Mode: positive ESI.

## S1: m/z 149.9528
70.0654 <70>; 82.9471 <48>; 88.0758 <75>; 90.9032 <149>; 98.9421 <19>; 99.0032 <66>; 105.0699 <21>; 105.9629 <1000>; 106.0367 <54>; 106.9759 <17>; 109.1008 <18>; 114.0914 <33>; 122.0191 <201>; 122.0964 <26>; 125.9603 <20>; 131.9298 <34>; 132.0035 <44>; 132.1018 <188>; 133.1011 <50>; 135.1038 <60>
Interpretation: Likely inorganic or metal-containing ion. This scan alone may not settle the call. (p = 0.78). tR 0.3 min.

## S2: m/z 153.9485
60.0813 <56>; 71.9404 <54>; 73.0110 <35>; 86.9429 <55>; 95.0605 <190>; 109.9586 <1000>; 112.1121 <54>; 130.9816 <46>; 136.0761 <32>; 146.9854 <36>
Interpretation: Likely inorganic or metal-containing ion. This scan alone may not settle the call. (p = 0.78). tR 0.3 min.

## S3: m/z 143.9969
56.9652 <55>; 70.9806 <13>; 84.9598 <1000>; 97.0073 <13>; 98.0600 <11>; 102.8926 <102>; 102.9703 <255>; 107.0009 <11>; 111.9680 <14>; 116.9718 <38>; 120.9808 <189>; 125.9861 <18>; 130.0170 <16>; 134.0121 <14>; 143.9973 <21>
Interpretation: Reads as calcium adduct ion (CaC4H5N2Na+). (p = 0.80). tR 0.3 min.

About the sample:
Source given for the study: environmental samples
Acquired on: Q Exactive
Sample metadata: material: soil; method: C18 reversed-phase, positive mode, Q Exactive DDA
Project: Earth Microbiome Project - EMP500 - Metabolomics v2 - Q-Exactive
